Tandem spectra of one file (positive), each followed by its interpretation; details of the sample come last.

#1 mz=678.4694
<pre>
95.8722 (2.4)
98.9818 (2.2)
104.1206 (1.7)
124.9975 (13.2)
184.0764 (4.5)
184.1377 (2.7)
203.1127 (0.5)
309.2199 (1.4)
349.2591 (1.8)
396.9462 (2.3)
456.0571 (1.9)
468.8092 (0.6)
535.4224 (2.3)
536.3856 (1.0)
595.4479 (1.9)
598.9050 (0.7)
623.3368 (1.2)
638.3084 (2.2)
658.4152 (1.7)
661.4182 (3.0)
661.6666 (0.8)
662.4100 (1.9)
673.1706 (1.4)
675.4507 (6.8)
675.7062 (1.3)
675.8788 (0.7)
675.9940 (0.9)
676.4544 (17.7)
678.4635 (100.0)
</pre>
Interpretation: Best ion formula, uncertain: C35H69NO9P+. A better scan would help confirm this. RT 10.7 min.

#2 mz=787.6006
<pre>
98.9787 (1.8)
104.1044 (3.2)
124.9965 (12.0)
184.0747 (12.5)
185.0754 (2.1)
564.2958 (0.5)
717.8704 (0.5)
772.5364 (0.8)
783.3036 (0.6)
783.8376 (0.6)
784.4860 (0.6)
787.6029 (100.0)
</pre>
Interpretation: Best ion formula, uncertain: C44H85NO8P+. The selected precursor is its M+1 isotope peak. RT 10.3 min.

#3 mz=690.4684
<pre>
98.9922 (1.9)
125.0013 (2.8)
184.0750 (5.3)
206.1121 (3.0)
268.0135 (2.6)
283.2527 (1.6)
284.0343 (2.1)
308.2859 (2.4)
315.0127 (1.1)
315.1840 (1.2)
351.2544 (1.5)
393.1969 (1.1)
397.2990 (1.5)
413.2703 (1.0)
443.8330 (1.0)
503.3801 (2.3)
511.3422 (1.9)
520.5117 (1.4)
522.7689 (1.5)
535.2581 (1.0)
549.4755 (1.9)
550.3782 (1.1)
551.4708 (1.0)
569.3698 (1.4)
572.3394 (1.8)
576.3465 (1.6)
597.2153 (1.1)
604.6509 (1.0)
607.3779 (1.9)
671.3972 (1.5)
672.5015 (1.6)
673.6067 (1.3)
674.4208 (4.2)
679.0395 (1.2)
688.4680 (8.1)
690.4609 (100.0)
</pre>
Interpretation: Best ion formula, uncertain: C36H69NO9P+. A better scan would help confirm this. RT 11.3 min.

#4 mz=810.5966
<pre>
98.9810 (2.8)
104.1082 (5.5)
105.0973 (2.0)
109.1117 (0.8)
119.1087 (0.9)
124.9970 (25.9)
130.8792 (0.8)
184.0749 (36.1) <C12H10NO+>
185.0747 (1.6)
186.1311 (1.1)
188.2153 (1.2)
262.2602 (1.0)
331.2710 (1.8)
342.3102 (0.9)
361.1799 (1.2)
363.9739 (1.0)
478.3426 (1.0)
498.9677 (1.0)
522.3693 (1.0)
525.2652 (1.0)
525.3939 (1.8)
545.0872 (1.2)
551.1606 (0.9)
577.3610 (1.3)
649.7156 (1.0)
703.3728 (1.4)
743.7181 (1.3)
762.9184 (1.2)
793.6247 (1.2)
794.6687 (2.3)
807.2135 (2.0)
808.7010 (1.4)
809.0883 (1.6)
810.5950 (100.0) <precursor>
</pre>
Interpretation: Likely formula C46H84NO8P ([M+H]+, ion C46H85NO8P+). A better scan would help confirm this. Confidence 0.89. RT 10.3 min.

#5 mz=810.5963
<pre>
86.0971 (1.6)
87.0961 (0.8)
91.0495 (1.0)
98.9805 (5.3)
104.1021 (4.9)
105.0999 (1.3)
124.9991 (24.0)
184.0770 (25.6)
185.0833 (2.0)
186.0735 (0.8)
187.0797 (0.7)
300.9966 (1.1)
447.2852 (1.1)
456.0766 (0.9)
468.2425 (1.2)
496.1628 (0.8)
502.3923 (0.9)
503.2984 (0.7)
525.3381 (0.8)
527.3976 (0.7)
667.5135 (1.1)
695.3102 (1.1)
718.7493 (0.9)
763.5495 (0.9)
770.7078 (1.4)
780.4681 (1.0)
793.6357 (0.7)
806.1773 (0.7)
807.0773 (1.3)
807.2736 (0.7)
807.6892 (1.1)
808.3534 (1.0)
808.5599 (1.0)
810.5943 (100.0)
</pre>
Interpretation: Best ion formula, uncertain: C46H85NO8P+. A better scan would help confirm this. RT 10.9 min.

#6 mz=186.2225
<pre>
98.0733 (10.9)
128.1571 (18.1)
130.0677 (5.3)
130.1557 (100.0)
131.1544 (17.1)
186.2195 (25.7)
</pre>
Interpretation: Best ion formula, uncertain: C12H28N+. Some main peaks are unassigned, so the spectrum may be mixed. RT 10.6 min.

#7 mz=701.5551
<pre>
86.0943 (0.9)
98.9828 (2.5) <H4O4P+>
104.1022 (2.7)
124.9985 (15.8)
183.8339 (0.7)
184.0777 (16.1)
185.0644 (1.1)
262.2529 (1.2) <C18H32N+>
264.2750 (0.8)
297.0880 (0.7)
339.2692 (0.7) <C24H35O+>
359.0303 (1.0)
365.3581 (0.8)
371.3104 (0.8)
381.1768 (1.1)
388.7729 (0.6)
439.3143 (1.0)
503.3237 (1.1) <C25H48N2O6P+>
513.3783 (0.6) <C28H54N2O4P+>
559.4530 (0.8) <C31H64N2O4P+>
559.7900 (0.9)
594.3289 (0.8)
624.4992 (0.7)
625.4599 (1.0)
642.3666 (0.8)
647.0778 (0.8)
682.4135 (0.8)
683.5461 (4.1) <C39H76N2O5P+ loss of H2O>
684.5581 (2.0)
684.7714 (0.6)
685.0039 (0.8)
685.4984 (0.8)
689.4772 (0.7)
691.6620 (0.9)
695.4838 (0.6)
701.5573 (100.0) <precursor>
</pre>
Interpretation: Composition C39H78N2O6P+; not identified further. Confidence 0.99. RT 10.4 min.

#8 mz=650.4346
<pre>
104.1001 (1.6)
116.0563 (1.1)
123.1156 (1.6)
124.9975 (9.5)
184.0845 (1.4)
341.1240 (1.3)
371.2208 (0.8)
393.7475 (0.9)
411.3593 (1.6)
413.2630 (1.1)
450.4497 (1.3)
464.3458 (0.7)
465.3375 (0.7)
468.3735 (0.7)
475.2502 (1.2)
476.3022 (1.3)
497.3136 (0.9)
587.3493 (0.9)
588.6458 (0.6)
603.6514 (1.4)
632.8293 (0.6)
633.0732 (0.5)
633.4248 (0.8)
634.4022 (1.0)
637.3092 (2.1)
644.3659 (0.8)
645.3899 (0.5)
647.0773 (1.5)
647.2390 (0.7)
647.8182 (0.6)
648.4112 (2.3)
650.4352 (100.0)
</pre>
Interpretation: Best ion formula, uncertain: C33H65NO9P+. A better scan would help confirm this. RT 11.0 min.

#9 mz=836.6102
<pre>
49.9205 (3.0)
86.0928 (12.2)
95.0857 (14.1) <C7H11+>
95.9620 (2.2)
98.9828 (2.5) <H4O4P+>
124.9998 (43.8)
184.0745 (13.0) <C12H10NO+>
185.1184 (11.6) <C13H15N+•>
333.9514 (3.6)
349.2463 (8.9) <C18H38O4P+>
399.1591 (8.0)
517.7026 (10.8)
599.4605 (5.5)
616.5737 (9.4)
680.4692 (12.5) <C39H69O7P+•>
714.1697 (1.7)
760.6196 (4.4)
782.1299 (3.6)
782.5445 (13.6)
784.1681 (1.7)
792.5887 (7.8) <C46H83NO7P+ loss of C2H4O>
798.2835 (6.1)
800.5690 (5.5) <C48H81O7P+•>
832.1417 (2.2)
832.4133 (1.4)
832.7697 (3.6)
833.4152 (2.5)
834.3310 (4.4)
834.9926 (6.1)
836.6193 (100.0) <precursor>
</pre>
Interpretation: Likely formula C48H86NO8P ([M+H]+, ion C48H87NO8P+). Confidence 0.84. RT 10.8 min.

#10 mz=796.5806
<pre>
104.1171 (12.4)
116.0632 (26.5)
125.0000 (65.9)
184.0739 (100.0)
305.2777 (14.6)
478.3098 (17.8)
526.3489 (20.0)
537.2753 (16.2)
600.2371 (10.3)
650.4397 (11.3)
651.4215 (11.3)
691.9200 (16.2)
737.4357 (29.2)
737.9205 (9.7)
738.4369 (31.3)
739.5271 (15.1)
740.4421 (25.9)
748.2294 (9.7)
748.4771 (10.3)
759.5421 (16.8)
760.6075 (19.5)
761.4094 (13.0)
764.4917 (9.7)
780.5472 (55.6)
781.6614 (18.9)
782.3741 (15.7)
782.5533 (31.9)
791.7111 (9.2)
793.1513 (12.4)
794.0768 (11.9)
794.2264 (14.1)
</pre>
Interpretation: Composition C45H83NO8P+; not identified further. RT 10.1 min.

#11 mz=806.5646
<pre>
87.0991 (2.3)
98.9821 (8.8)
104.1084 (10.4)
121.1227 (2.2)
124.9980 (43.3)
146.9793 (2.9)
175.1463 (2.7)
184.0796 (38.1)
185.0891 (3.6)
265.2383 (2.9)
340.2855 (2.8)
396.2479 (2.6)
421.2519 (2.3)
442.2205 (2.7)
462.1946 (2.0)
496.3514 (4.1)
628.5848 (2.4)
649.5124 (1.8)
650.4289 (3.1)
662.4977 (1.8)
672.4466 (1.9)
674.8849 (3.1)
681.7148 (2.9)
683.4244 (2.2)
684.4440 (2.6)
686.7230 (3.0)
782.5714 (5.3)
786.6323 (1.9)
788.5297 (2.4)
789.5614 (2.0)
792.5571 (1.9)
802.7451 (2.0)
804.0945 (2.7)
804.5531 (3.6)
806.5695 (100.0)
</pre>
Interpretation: Composition C46H81NO8P+; not identified further. A better scan would help confirm this. RT 10.2 min.

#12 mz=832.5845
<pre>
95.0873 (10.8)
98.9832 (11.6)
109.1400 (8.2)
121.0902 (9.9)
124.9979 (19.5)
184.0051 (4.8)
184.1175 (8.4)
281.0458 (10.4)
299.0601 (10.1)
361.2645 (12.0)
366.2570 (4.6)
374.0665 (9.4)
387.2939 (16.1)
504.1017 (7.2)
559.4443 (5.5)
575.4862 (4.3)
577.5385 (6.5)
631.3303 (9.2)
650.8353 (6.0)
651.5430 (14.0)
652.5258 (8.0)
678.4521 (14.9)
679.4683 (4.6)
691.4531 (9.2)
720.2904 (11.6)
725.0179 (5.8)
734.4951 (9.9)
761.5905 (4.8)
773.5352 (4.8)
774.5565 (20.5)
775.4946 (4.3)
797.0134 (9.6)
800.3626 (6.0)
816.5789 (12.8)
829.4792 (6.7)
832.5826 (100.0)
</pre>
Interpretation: Best ion formula, uncertain: C48H83NO8P+. A better scan would help confirm this. RT 10.7 min.

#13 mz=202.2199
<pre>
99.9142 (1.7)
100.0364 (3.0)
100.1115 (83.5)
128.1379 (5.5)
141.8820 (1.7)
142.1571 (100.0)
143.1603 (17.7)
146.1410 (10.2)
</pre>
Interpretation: No confident match or formula. RT 10.5 min.

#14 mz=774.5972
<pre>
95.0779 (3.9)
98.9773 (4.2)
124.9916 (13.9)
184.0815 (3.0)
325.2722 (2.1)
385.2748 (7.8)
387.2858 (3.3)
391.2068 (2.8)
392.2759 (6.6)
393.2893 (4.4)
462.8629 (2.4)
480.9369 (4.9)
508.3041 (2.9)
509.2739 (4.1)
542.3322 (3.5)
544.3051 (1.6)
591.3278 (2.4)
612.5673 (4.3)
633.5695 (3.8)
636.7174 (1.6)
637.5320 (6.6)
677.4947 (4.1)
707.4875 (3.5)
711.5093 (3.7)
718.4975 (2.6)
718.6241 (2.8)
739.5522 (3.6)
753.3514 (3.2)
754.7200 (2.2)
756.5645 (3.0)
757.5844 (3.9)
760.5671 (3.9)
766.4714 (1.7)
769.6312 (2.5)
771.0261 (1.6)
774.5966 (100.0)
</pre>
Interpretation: Best ion formula, uncertain: C43H85NO8P+. RT 11.1 min.

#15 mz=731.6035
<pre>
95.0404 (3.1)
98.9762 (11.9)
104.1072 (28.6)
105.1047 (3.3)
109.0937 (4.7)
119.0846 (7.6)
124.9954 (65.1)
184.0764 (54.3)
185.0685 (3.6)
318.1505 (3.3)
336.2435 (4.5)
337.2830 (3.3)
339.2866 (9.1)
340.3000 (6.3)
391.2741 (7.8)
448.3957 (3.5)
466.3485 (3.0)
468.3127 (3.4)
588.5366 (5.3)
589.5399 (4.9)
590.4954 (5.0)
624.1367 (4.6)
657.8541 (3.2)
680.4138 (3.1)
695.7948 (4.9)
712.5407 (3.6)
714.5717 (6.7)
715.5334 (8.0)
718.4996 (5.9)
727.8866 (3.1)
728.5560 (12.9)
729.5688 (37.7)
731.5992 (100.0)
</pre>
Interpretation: Composition C41H84N2O6P+; not identified further. RT 11.1 min.

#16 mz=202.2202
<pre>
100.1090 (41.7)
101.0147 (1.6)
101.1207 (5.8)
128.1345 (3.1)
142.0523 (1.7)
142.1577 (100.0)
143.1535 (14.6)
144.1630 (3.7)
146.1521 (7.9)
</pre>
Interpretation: No confident match or formula. RT 11.1 min.

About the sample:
Organism or sample type: Homo sapiens
Instrument: micrOTOF-Q II
Study design: Metabolomics and lipidomics of cells infected with SARS-CoV-2 to find biomarkers of the inflammatory condition.
Sample metadata: method: HPLC-MS, micrOTOF-Q II
Data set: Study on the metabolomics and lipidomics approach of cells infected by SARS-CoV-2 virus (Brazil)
